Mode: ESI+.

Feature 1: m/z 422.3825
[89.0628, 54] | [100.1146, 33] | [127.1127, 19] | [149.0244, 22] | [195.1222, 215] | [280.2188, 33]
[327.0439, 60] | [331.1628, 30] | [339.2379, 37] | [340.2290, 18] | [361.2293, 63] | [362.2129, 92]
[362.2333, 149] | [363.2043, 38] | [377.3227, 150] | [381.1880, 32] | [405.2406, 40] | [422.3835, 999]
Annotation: Ion formula probably C23H52NO5+. A better scan would help confirm this. RT = 2.2 min

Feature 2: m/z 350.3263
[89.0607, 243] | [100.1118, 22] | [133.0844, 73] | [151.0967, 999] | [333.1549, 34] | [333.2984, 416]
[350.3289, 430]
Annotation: [M+NH4]+ of C19H40O4; a weak lead is 2-[2-(2-tridecoxyethoxy)ethoxy]ethanol, CCCCCCCCCCCCCOCCOCCOCCO or something close to it. Class: Organooxygen compounds. Estimated probability 0.51. RT = 2.3 min.
Assigned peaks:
350.3289 = precursor
333.2984 = C19H41O4+
151.0967 = C6H15O4+
Ranked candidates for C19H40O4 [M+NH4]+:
0.51 2-[2-(2-tridecoxyethoxy)ethoxy]ethanol, CCCCCCCCCCCCCOCCOCCOCCO
0.49 other

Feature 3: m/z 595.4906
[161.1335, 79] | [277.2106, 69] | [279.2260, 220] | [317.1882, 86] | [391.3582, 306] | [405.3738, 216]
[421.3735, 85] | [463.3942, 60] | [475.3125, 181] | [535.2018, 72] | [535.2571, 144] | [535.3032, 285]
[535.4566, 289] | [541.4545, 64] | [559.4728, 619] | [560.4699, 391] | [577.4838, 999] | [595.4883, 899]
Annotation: Ion formula probably C36H67O6+. A better scan would help confirm this. Estimated probability 0.78. RT = 2.2 min.
Assigned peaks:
595.4883 = precursor
577.4838 = C36H65O5+
559.4728 = C36H63O4+
463.3942 = C33H51O+
405.3738 = C27H49O2+
391.3582 = C26H47O2+
161.1335 = C12H17+

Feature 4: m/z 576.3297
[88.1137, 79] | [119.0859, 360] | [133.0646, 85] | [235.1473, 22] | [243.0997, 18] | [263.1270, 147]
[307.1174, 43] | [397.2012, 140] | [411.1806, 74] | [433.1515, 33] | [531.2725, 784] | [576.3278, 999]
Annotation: Formula candidates: C28H51NO9P+ (89% of fragment height). Neutral losses: C2H7N to 531.2725. Small ions: 119.0859 C9H11+. RT = 2.1 min

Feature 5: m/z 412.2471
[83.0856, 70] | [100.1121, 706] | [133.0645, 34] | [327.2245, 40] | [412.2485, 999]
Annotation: Formula candidates: C25H34NO4+ (81% of fragment height). The first would be C25H33NO4 as [M+H]+. Assuming C25H34NO4+: fragments: 133.0645 C9H9O+, 100.1121 C6H14N+, 83.0856 C6H11+. RT = 2.3 min

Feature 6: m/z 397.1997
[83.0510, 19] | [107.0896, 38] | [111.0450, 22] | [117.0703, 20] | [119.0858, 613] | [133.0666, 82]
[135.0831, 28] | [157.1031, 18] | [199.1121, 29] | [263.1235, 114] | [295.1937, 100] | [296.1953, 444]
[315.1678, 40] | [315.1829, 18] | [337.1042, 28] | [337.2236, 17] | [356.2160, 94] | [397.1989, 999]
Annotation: Ion formula probably C24H29O5+. A better scan would help confirm this. RT = 2.2 min

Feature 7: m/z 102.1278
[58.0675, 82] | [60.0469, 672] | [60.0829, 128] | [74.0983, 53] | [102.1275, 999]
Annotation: Ion formula probably C6H16N+. RT = 2.3 min

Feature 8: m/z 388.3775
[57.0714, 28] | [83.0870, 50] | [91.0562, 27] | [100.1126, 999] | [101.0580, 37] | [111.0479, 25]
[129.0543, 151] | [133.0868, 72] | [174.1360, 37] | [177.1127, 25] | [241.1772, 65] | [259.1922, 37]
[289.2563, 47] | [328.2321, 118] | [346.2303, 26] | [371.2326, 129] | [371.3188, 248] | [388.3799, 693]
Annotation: Formula candidates: C23H50NO3+ (34% of fragment height). Small ions: 133.0868 C6H13O3+, 100.1126 C6H14N+. RT = 2.3 min

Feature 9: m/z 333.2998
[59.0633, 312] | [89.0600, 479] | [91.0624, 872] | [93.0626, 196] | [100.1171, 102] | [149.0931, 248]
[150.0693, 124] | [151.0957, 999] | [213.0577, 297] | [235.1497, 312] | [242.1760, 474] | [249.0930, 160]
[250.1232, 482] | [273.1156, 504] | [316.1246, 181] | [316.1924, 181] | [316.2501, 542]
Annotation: The ion is C19H41O4+. A better scan would help confirm this. RT = 2.3 min

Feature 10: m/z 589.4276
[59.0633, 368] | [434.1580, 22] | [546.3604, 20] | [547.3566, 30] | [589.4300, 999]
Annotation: The ion is C30H62NaO9+. Another ion of the same compound would help confirm this. RT = 2.3 min

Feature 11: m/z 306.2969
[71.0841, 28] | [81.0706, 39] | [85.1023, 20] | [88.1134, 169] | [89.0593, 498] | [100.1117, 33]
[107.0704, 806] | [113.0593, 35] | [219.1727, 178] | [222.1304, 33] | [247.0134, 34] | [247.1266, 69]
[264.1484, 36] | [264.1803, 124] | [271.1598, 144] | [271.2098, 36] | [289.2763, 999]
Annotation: Small ions: 89.0593 C4H9O2+. Possible markers: 89.0593 (polyethylene glycol unit). RT = 2.3 min

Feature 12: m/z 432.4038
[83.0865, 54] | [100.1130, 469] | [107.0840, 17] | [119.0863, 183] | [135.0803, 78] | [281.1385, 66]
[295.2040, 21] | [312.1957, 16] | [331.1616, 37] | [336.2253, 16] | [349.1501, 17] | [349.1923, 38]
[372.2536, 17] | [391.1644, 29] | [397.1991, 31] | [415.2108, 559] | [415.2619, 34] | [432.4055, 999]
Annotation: Small ions: 119.0863 C9H11+, 100.1130 C6H14N+, 83.0865 C6H11+. RT = 2.2 min

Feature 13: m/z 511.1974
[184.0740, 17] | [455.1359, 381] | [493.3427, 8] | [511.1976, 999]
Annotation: Likely formula C23H38O7P2 ([M+Na]+, ion C23H38NaO7P2+). Another ion of the same compound would help confirm this. Estimated probability 0.72. RT = 2.2 min.
Assigned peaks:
511.1976 = precursor
455.1359 = C19H30NaO7P2+

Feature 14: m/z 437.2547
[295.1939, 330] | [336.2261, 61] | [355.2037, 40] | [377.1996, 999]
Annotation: Ion formula probably C25H33N4O3+. Estimated probability 0.62. RT = 2.2 min

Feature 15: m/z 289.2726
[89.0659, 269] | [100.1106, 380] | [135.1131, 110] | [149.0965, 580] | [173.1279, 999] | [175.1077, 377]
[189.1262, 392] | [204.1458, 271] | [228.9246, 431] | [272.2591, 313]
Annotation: Ion formula probably C17H37O3+. A better scan would help confirm this. RT = 2.3 min

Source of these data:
Sample origin: Homo sapiens
Study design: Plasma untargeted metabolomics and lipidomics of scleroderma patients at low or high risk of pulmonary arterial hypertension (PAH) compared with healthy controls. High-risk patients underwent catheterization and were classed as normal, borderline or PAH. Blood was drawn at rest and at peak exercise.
Sample metadata: method: reversed-phase LC-MS, positive mode, QTOF; clinical group: scleroderma with PAH; material: plasma; treatment: peak exercise
Project: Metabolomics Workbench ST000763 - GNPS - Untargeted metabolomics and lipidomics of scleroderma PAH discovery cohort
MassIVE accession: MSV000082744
